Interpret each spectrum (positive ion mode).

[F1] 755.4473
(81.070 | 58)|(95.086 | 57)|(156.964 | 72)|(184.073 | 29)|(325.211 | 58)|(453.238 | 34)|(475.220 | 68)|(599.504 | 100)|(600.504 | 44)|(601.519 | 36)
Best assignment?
By mass alone: 95.086 C7H11+, 81.070 C6H9+. Elutes at 6.9 min.

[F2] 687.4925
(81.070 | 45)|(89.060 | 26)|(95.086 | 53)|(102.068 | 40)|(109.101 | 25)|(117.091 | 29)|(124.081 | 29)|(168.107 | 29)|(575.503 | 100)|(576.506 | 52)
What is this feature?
C38H72O8P+; most likely C38H71O8P as [M+H]+. No structure assigned. Class: Glycerophospholipids. Estimated probability 0.83. Elutes at 6.9 min.
Peak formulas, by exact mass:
- 81.070: C6H9+
- 95.086: C7H11+
- 109.101: C8H13+
- 117.091: C6H13O2+
- 575.503: C37H67O4+
Chance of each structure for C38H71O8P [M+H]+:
- CCCCCC=CCC=CCCCCCCCC(=O)OC(COC(=O)CCCCCCCCCCCCCCC)COP(=O)(O)OC, p=0.21
- CCCCCCCC=CCCCCCCCC(=O)OCC(COP(=O)(O)OC)OC(=O)CCCCCCCC=CCCCCCCC, p=0.05
- none of these, p=0.74

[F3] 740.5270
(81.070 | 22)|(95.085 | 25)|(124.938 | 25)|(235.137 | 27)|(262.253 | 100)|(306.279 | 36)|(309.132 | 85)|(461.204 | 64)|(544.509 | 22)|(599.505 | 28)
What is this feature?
C41H75NO8P+; most likely C41H74NO8P as [M+H]+. No structure assigned. This scan alone may not settle the call. Estimated probability 0.72. Elutes at 6.9 min.
Peak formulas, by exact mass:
- 81.070: C6H9+
- 95.085: C7H11+
- 235.137: C17H17N+•
- 262.253: C18H32N+
- 306.279: C20H36NO+
- 544.509: C36H66NO2+
- 599.505: C39H67O4+
Chance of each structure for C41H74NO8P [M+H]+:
- LNAPE 18:2/N-18:2, CCCCCC=CCC=CCCCCCCCC(=O)NCCOP(=O)(O)OCC(O)COC(=O)CCCCCCCC=CCC=CCCCCC, p=0.29
- none of these, p=0.71

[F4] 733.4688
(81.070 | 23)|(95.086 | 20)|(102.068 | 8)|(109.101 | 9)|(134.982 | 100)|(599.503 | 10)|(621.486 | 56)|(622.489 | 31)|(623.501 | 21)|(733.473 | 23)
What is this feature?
By mass alone: 109.101 C8H13+, 95.086 C7H11+, 81.070 C6H9+. Elutes at 6.9 min.

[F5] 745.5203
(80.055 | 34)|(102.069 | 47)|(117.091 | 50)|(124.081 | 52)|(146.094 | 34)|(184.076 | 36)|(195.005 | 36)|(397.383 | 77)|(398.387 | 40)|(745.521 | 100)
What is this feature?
Unassigned. Elutes at 6.9 min.

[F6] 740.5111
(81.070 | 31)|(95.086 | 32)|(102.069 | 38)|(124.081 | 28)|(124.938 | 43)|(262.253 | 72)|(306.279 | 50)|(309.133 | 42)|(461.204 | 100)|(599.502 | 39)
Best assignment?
By mass alone: 95.086 C7H11+, 81.070 C6H9+. Elutes at 7.0 min.

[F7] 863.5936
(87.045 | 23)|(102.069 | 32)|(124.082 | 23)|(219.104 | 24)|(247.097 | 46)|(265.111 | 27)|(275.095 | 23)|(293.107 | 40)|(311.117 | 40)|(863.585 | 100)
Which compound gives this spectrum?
By mass alone: 87.045 C4H7O2+. Elutes at 7.0 min.

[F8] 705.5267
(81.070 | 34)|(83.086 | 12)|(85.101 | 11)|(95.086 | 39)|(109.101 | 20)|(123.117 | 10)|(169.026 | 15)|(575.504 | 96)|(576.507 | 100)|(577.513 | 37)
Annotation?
The ion is C38H75NO8P+. Class: Glycerophospholipids. The selected precursor is its M+1 isotope peak. Estimated probability 0.96. Elutes at 7.0 min.

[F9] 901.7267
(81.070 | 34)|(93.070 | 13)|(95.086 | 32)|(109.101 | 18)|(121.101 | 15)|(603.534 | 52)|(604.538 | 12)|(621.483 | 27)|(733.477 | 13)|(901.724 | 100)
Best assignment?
Tentative composition C59H97O6+. This scan alone may not settle the call. Estimated probability 0.81. Elutes at 7.0 min.
Peak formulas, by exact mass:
- 81.070: C6H9+
- 93.070: C7H9+
- 95.086: C7H11+
- 109.101: C8H13+
- 121.101: C9H13+
- 603.534: C39H71O4+
- 901.724: C59H97O6+ precursor

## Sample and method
Species: Zea mays
MS platform: Q-Exactive
Preparation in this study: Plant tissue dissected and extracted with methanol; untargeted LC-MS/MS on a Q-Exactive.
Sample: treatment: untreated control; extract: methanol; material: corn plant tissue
Project: Corn-Bacillus Interaction V
